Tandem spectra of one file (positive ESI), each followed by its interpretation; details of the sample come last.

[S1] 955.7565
[55.056,406][C4H7+]  [57.070,219][C4H9+]  [67.054,585][C5H7+]  [69.070,999][C5H9+]
[71.085,431][C5H11+]  [81.069,997][C6H9+]  [83.084,330][C6H11+]  [95.086,560][C7H11+]
[97.099,194][C7H13+]  [110.101,158]  [321.236,651]  [322.237,201]
[657.503,833]  [658.511,587]
Result: Ion formula probably C57H104NaO9+. RT 211 s.

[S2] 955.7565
[55.054,574][C4H7+]  [57.069,325][C4H9+]  [67.054,378][C5H7+]  [69.070,851][C5H9+]
[71.087,367]  [81.070,636][C6H9+]  [83.086,383][C6H11+]  [95.084,293]
[109.101,561][C8H13+]  [121.099,215]  [321.238,490]  [657.499,999][C39H70NaO6+]
[658.503,443]  [659.504,257]
Result: C57H104NaO9+; most likely C57H104O9 as [M+Na]+. No structure assigned. This scan alone may not settle the call. Estimated probability 0.75. RT 211 s.

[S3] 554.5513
[55.054,163][C4H7+]  [57.070,999][C4H9+]  [58.070,105]  [70.065,573]
[71.068,58]  [71.085,364][C5H11+]  [72.089,60]  [83.087,52]
[85.100,77][C6H13+]  [87.045,91][C4H7O2+]  [88.075,361]  [102.092,119]
[106.086,66]  [511.810,55]
Result: Ion formula probably C35H72NO3+. Estimated probability 0.88. RT 212 s.

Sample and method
Species: Antarctic bacteria
Acquired on: Agilent QTOF
Study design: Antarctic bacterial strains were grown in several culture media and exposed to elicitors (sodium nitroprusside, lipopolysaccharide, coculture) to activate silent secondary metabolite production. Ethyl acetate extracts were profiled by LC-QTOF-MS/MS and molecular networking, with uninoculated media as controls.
Sample metadata: medium: YES
Dataset: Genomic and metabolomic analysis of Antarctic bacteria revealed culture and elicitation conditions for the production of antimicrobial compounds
